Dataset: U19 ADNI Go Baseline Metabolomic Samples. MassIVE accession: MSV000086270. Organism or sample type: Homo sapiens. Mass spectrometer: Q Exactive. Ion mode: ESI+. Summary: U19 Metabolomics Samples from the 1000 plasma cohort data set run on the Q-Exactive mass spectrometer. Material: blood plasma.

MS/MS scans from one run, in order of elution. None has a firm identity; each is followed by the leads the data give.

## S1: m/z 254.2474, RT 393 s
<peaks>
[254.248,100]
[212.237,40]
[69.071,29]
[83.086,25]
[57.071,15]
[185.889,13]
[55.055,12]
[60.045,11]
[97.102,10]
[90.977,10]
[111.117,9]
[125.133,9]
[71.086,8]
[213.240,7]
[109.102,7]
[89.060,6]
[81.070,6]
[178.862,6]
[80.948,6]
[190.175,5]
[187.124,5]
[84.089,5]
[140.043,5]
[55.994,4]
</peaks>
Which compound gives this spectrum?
Ion C16H32NO+, likely [M+H]+ of C16H31NO; structure open. (p = 0.78).
Assigned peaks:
  m/z 254.248 C16H32NO+ (precursor)
  m/z 212.237 C14H30N+ (C2H2O lost)
  m/z 125.133 C9H17+
  m/z 111.117 C8H15+
  m/z 109.102 C8H13+
  m/z 97.102 C7H13+
  m/z 83.086 C6H11+
  m/z 81.070 C6H9+
  m/z 71.086 C5H11+
  m/z 69.071 C5H9+
  m/z 60.045 C2H6NO+
  m/z 57.071 C4H9+
  m/z 55.055 C4H7+

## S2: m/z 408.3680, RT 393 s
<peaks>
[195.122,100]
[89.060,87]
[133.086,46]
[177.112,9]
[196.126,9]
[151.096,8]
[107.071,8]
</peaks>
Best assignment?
Tentatively 2-[2-[2-(2-tetradecoxyethoxy)ethoxy]ethoxy]ethanol, CCCCCCCCCCCCCCOCCOCCOCCOCCO or a related isomer (C22H46O5, [M+NH4]+). Likely class: Organooxygen compounds. (p = 0.64).
Assigned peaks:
  m/z 195.122 C8H19O5+
  m/z 151.096 C6H15O4+
  m/z 107.071 C4H11O3+
Possible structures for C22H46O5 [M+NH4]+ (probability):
  2-[2-[2-(2-tetradecoxyethoxy)ethoxy]ethoxy]ethanol, CCCCCCCCCCCCCCOCCOCCOCCOCCO 0.64
  none of these 0.36

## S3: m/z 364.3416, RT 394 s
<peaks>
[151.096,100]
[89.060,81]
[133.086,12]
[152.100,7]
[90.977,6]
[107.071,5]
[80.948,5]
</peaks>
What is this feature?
Tentatively 2-[2-(2-tetradecoxyethoxy)ethoxy]ethanol, CCCCCCCCCCCCCCOCCOCCOCCO or a related isomer (C20H42O4, [M+NH4]+). Likely class: Organooxygen compounds. (p = 0.52).
Assigned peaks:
  m/z 151.096 C6H15O4+
  m/z 107.071 C4H11O3+
Possible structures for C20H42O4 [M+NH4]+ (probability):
  2-[2-(2-tetradecoxyethoxy)ethoxy]ethanol, CCCCCCCCCCCCCCOCCOCCOCCO 0.52
  2-[2-(2-tetradecan-2-yloxyethoxy)ethoxy]ethanol, CCCCCCCCCCCCC(C)OCCOCCOCCO 0.05
  none of these 0.43

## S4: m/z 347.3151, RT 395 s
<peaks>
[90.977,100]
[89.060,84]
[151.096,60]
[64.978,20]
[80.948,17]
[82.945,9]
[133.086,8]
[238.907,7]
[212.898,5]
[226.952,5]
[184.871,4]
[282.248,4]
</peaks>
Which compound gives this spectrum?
Ion formula C20H43O4+; adduct and structure open. Likely class: Organooxygen compounds. (p = 1.00).
Assigned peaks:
  m/z 151.096 C6H15O4+

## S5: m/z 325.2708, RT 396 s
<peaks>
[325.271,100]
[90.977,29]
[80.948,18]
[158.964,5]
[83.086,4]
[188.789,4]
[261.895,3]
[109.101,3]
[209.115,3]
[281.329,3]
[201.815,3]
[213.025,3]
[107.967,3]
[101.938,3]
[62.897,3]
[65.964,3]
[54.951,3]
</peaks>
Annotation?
Ion formula C18H38NaO3+; adduct and structure open. This ion alone may not settle the call.

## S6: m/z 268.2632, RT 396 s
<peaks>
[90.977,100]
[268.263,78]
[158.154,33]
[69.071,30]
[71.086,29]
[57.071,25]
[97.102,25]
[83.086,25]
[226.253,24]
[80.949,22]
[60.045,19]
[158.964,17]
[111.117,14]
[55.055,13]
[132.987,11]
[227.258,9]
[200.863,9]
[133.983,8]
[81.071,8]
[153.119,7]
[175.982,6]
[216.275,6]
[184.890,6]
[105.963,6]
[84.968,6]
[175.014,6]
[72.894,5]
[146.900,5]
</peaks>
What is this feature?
Ion formula probably C17H34NO+. (p = 0.80).
Assigned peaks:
  m/z 268.263 C17H34NO+ (precursor)
  m/z 226.253 C15H32N+ (C2H2O lost)
  m/z 158.154 C9H20NO+
  m/z 111.117 C8H15+
  m/z 97.102 C7H13+
  m/z 83.086 C6H11+
  m/z 81.071 C6H9+
  m/z 71.086 C5H11+
  m/z 69.071 C5H9+
  m/z 60.045 C2H6NO+
  m/z 57.071 C4H9+
  m/z 55.055 C4H7+
Possible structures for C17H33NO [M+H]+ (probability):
  N-[(E)-pentadec-2-enyl]acetamide, CCCCCCCCCCCCC=CCNC(C)=O 0.37
  none of these 0.63

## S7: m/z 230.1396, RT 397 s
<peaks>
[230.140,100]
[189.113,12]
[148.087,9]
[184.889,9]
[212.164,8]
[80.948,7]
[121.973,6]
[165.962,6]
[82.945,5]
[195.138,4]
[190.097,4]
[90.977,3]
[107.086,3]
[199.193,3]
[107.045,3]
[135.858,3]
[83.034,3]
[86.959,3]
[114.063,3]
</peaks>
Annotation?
Ion formula C12H16N5+; adduct and structure open. This scan alone may not settle the call.

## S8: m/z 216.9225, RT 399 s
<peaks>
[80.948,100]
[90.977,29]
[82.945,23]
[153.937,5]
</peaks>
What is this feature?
Reads as salt cluster ion (C2O2ClF3Na3+). (p = 0.97)
